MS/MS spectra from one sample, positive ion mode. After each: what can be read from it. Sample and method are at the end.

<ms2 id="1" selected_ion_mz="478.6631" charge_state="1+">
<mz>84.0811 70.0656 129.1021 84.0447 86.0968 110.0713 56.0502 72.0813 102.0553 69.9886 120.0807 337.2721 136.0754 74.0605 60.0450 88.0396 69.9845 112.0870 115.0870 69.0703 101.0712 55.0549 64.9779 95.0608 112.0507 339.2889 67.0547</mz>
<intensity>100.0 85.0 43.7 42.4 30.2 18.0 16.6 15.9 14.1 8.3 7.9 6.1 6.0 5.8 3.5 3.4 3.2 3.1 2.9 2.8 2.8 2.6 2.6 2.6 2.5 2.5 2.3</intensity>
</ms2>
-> By mass alone: 84.0811 C5H10N+, 84.0447 C4H6NO+, 70.0656 C4H8N+. Formula: undetermined. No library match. Elutes at 63 s.

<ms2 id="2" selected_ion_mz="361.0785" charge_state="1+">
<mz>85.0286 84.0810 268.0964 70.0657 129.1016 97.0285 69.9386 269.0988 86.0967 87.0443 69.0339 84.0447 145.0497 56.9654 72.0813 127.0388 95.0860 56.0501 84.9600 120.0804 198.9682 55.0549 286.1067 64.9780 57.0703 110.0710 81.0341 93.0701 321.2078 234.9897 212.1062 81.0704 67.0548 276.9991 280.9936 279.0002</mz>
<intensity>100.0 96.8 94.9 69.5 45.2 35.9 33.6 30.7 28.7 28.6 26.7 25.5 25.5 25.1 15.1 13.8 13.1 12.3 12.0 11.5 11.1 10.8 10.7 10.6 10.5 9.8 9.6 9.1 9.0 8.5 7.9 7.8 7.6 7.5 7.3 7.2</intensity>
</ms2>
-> By mass alone: 85.0286 C4H5O2+, 84.0810 C5H10N+, 70.0657 C4H8N+. Formula: undetermined. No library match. Elutes at 63 s.

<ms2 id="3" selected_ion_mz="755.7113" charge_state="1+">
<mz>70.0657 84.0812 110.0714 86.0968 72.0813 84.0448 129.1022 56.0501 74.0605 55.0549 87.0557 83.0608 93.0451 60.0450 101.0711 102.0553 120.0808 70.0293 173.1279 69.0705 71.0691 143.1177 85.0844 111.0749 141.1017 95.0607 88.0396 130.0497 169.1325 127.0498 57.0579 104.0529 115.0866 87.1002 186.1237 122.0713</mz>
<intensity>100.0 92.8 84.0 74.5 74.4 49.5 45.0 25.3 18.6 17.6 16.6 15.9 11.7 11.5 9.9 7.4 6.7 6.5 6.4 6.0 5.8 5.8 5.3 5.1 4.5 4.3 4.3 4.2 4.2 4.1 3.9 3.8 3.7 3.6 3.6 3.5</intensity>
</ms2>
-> By mass alone: 110.0714 C5H8N3+, 84.0812 C5H10N+, 70.0657 C4H8N+. Formula: undetermined. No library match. Elutes at 63 s.

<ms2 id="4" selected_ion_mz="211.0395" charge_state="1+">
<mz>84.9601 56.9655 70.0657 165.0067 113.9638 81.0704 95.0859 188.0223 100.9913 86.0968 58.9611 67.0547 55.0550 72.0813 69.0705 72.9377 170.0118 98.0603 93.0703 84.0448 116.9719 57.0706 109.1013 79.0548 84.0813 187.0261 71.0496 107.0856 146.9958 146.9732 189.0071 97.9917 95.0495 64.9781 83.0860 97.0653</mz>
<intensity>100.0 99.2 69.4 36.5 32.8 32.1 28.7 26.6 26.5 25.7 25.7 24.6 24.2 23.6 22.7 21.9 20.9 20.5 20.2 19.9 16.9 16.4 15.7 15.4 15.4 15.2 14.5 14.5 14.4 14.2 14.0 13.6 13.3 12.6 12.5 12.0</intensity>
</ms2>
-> By mass alone: 72.0813 C4H10N+, 70.0657 C4H8N+, 55.0550 C4H7+. Formula: undetermined. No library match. Elutes at 64 s.

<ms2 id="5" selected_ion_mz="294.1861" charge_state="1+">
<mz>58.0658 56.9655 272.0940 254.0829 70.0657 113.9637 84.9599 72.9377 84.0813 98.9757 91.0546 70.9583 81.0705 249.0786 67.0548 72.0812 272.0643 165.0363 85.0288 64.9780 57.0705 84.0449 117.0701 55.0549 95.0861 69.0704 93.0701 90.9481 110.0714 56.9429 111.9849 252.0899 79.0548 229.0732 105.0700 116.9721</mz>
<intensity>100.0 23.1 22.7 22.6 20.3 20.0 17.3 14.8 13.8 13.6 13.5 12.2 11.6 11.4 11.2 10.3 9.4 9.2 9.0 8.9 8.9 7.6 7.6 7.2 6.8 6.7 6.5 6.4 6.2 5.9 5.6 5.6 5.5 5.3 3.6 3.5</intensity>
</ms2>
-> By mass alone: 84.0813 C5H10N+, 70.0657 C4H8N+, 58.0658 C3H8N+. Candidate ion formulas, none certain: C20H24NO+ (score 0.56, explains 39%). Top candidate: [M+H]+ of C20H23NO. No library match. Elutes at 64 s.

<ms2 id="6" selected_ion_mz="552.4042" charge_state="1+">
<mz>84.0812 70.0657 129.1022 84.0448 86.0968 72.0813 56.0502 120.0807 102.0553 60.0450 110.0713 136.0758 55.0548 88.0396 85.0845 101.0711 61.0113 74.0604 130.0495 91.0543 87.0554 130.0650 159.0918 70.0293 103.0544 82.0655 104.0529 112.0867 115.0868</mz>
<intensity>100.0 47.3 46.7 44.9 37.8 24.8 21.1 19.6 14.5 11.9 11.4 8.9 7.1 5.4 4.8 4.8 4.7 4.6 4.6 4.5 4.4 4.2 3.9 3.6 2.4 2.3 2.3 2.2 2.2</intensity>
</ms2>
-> By mass alone: 84.0812 C5H10N+, 84.0448 C4H6NO+, 70.0657 C4H8N+. Formula: undetermined. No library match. Elutes at 64 s.

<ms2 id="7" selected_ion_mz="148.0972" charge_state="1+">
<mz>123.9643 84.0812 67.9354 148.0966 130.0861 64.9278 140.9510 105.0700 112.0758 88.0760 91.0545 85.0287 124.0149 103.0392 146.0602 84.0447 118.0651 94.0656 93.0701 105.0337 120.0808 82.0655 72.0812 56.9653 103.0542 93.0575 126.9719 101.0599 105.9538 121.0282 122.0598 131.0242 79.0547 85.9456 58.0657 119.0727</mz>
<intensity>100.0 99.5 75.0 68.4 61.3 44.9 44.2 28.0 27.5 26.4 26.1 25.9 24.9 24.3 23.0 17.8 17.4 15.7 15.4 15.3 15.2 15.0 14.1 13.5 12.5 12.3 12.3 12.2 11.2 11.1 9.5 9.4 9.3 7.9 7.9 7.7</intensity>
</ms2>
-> Neutral losses: H2O to 130.0861, 2 H2O to 112.0758, C2H4O2 to 88.0760, CH2O2 + H2O to 84.0812. Ion formula C6H14NO3+; adduct and structure open. Elutes at 65 s.

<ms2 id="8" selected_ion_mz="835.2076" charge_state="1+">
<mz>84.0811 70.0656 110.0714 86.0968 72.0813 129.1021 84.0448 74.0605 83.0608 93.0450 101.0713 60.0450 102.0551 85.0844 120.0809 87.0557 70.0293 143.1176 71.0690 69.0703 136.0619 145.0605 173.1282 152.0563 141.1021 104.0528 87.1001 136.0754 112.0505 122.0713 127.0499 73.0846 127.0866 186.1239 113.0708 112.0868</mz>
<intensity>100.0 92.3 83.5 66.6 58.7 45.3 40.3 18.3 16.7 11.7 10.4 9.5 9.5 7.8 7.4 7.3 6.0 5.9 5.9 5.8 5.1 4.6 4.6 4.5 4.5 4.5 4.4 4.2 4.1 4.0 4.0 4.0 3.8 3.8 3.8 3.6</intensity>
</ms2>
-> By mass alone: 110.0714 C5H8N3+, 84.0811 C5H10N+, 70.0656 C4H8N+. Formula: undetermined. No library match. Elutes at 65 s.

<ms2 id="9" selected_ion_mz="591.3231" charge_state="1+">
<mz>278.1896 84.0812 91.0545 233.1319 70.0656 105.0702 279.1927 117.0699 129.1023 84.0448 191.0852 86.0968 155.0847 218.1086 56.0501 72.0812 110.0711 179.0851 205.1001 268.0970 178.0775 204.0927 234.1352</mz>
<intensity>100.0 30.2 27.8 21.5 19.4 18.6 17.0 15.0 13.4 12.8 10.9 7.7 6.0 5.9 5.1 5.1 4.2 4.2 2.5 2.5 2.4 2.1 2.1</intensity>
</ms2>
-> Tentative composition C38H43N2O4+. Elutes at 66 s.

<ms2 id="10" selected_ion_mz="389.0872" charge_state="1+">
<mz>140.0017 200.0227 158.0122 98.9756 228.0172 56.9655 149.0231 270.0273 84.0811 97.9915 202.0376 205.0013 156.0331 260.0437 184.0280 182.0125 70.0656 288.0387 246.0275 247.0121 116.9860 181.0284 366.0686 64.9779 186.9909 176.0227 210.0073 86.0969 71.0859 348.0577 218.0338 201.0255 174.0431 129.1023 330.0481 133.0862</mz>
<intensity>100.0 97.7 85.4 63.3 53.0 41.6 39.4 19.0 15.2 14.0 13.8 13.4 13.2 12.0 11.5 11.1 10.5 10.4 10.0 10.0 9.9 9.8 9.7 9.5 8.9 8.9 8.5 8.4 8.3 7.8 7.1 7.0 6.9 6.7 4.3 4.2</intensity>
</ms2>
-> Reads as calcium adduct ion (CaC13H21N2O9+). Elutes at 67 s.

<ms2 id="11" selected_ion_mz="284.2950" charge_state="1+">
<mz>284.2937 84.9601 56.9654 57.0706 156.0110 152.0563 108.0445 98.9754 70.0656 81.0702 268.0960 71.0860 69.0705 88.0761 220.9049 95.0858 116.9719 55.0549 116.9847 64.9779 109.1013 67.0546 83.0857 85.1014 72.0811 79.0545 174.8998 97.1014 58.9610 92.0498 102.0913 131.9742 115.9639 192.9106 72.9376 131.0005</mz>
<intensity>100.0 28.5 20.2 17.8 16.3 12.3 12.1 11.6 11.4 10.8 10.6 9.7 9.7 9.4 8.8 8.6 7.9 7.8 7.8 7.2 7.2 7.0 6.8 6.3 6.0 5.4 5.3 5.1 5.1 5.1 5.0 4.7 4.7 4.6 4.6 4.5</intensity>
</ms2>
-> Tentative composition C18H38NO+. Elutes at 67 s.

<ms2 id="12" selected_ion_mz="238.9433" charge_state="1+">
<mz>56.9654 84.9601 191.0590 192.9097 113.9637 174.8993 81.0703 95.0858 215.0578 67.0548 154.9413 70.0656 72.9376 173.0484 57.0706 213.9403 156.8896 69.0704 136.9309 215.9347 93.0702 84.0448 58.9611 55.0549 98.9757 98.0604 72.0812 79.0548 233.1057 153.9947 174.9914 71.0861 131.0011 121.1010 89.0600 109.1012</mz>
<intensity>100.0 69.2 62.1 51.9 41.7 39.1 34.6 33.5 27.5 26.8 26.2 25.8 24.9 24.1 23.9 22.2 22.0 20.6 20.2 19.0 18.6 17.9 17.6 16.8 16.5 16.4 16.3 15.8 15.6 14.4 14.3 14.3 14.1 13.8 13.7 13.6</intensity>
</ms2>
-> Formula: undetermined. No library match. Elutes at 68 s.

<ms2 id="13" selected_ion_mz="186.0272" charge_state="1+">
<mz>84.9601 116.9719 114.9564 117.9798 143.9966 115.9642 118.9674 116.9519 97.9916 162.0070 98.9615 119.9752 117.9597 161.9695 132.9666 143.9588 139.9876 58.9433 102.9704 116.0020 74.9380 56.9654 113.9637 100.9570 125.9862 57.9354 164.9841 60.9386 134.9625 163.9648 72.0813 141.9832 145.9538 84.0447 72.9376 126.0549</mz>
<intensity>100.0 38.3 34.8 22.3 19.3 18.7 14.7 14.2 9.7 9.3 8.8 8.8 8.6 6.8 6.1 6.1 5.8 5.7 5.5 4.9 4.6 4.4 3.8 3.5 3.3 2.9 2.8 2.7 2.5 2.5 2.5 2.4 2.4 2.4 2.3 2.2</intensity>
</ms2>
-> Reads as inorganic or metal-containing ion. Elutes at 69 s.

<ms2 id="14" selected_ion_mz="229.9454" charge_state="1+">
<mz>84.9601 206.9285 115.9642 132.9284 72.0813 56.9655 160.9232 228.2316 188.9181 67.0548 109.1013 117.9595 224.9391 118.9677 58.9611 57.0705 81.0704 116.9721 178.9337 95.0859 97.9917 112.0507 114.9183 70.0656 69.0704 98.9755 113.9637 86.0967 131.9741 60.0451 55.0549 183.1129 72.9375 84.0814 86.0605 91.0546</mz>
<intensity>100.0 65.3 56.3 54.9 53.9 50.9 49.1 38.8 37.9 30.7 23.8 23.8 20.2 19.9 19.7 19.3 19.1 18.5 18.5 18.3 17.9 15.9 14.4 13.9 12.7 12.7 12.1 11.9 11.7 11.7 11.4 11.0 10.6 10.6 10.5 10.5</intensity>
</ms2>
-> Formula: undetermined. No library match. Elutes at 70 s.

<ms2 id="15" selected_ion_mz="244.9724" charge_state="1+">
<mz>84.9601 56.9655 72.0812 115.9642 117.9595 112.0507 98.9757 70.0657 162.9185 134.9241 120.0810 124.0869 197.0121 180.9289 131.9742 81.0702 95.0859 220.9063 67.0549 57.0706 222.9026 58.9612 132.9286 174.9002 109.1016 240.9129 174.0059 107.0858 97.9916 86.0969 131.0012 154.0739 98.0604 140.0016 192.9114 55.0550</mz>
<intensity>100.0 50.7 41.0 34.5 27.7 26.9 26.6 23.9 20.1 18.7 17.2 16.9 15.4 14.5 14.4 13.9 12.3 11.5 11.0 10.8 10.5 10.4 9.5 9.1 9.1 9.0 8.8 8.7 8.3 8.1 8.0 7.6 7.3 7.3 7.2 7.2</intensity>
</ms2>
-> Formula: undetermined. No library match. Elutes at 70 s.

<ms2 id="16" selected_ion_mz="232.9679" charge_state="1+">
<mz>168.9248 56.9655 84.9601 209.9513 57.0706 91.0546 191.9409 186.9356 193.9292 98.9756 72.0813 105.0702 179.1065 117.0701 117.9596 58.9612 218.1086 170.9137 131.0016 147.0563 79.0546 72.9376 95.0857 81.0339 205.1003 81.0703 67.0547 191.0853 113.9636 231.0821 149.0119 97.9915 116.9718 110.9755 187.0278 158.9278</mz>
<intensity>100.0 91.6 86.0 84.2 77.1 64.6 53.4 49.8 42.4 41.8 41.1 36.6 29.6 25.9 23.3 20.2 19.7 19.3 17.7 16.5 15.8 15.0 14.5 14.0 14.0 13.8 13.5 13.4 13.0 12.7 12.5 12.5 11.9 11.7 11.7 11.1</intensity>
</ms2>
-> Reads as inorganic or metal-containing ion. This scan alone may not settle the call. Elutes at 72 s.

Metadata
Mass spectrometer: Q Exactive Plus
Sample metadata: run type: standard; method: C8 reverse phase, positive mode ddMS2, Q Exactive Plus
Study: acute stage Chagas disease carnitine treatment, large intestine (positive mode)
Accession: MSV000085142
